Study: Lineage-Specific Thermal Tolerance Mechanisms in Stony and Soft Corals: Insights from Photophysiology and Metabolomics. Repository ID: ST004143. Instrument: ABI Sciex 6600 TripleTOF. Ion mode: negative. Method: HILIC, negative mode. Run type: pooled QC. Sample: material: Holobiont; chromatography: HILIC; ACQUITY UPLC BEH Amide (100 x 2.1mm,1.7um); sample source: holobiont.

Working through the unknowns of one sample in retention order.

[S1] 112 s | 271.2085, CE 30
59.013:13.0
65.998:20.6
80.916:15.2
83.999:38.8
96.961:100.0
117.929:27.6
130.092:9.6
Best ion formula, uncertain: C19H27O-. May be an in-source fragment. Some main peaks are unassigned, so the spectrum may be mixed. The spectrum may be mixed.

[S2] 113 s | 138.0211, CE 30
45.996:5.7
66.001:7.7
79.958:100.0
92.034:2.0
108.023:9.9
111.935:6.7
[M-H]- of C3H9NO3S; best candidate, uncertain: Homotaurine, NCCCS(=O)(=O)O.
Candidates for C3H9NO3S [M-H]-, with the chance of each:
- Homotaurine, NCCCS(=O)(=O)O (0.51)
- N-Methyltaurine, CNCCS(=O)(=O)O (0.09)
- other (0.40)

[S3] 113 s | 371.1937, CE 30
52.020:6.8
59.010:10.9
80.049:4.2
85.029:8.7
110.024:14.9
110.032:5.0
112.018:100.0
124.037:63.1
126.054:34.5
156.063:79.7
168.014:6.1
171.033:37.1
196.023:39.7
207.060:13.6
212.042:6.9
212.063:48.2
Best ion formula, uncertain: C20H32ClO4-. This ion alone may not settle the call. Some main peaks are unassigned, so the spectrum may be mixed. The spectrum may be mixed.

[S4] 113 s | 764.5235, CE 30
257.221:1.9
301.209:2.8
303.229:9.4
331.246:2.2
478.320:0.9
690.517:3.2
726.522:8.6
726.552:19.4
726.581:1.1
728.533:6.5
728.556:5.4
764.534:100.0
Best ion formula, uncertain: C43H75NO8P-.

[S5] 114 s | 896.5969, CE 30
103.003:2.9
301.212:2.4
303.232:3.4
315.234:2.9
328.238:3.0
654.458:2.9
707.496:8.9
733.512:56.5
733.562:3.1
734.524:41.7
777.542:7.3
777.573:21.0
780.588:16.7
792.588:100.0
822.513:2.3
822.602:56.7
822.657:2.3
Best ion formula, uncertain: C49H87NO11P-. This ion alone may not settle the call.
Assigned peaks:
- m/z 822.602 C47H85NO8P-
- m/z 792.588 C46H83NO7P-
- m/z 780.588 C45H83NO7P-
- m/z 777.573 C46H82O7P-

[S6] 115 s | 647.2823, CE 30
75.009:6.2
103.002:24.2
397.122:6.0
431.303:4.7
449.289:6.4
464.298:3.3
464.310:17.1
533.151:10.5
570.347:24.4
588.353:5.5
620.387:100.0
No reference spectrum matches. No confident formula. Small ions: 103.002 C3H3O4-, 75.009 C2H3O3-. The spectrum may be mixed.

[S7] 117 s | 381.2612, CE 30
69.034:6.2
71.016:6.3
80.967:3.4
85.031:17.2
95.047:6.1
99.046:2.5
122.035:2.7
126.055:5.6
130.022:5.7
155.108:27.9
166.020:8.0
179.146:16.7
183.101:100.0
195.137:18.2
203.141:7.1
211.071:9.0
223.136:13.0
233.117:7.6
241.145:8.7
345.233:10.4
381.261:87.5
C22H37O5-; most likely C22H38O5 as [M-H]-. No structure assigned. Class: Fatty Acyls.
Assigned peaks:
- m/z 381.261 C22H37O5- precursor
- m/z 241.145 C13H21O4-
- m/z 223.136 C13H19O3-
- m/z 195.137 C12H19O2-
- m/z 183.101 C10H15O3-
- m/z 179.146 C12H19O-
- m/z 155.108 C9H15O2-
- m/z 85.031 C4H5O2-
- m/z 69.034 C4H5O-

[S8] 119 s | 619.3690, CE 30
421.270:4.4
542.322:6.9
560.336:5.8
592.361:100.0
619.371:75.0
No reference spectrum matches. Tentative formulas, best first: C32H51N4O8- (score 0.08, explains 100%). Neutral losses: HCN to 592.361.

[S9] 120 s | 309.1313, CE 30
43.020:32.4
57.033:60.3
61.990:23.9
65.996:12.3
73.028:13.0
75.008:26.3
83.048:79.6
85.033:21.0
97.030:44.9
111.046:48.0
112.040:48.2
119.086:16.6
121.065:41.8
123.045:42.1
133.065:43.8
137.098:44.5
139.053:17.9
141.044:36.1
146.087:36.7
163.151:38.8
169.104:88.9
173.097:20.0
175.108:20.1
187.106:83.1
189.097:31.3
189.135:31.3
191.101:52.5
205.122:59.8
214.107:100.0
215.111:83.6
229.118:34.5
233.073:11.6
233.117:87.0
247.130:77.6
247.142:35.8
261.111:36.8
Best ion formula, uncertain: C16H21O6-. This scan alone may not settle the call. Some main peaks are unassigned, so the spectrum may be mixed.

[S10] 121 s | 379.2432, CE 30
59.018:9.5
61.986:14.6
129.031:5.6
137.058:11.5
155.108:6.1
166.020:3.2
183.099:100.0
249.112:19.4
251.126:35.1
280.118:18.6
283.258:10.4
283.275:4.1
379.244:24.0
Best ion formula, uncertain: C22H35O5-. This scan alone may not settle the call. Some main peaks are unassigned, so the spectrum may be mixed.

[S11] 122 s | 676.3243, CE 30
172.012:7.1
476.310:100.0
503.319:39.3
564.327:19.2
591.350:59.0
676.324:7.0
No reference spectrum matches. Tentative formulas, best first: C35H51NO10P- (score 0.18, explains 100%).

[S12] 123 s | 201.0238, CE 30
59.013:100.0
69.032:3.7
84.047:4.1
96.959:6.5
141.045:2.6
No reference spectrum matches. No confident formula. Small ions: 59.013 C2H3O2-.

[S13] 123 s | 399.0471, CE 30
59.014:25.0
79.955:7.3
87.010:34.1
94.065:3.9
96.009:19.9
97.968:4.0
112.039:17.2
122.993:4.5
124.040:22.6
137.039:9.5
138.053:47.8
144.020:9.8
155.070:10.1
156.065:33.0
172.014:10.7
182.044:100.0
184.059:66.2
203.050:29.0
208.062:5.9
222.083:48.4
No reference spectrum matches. No confident formula. Small ions: 96.009 C4H2NO2-, 87.010 C3H3O3-, 59.014 C2H3O2-. The spectrum may be mixed.

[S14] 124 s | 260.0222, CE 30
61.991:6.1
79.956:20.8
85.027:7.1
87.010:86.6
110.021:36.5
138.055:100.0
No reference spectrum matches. No confident formula. Small ions: 87.010 C3H3O3-. The spectrum may be mixed.

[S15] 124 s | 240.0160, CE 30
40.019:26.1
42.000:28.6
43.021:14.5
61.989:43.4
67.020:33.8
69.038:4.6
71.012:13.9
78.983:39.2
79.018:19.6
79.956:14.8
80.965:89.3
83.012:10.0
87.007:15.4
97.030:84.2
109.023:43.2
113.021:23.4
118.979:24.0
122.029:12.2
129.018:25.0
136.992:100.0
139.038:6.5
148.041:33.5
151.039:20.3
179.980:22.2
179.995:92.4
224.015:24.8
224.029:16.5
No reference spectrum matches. No confident formula. Neutral losses: C2H4O2 to 179.995. Small ions: 87.007 C3H3O3-, 43.021 C2H3O-, 40.019 C2H2N-.

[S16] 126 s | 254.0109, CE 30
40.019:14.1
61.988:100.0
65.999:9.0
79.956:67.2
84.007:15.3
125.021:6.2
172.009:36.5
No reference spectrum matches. Tentative formulas, best first: C10H8NO5S- (score 0.71, explains 93%). Assuming C10H8NO5S-: fragments: 172.009 C6H6NO3S-, 84.007 C3H2NO2-, 65.999 C3NO-, 40.019 C2H2N-. The spectrum may be mixed.
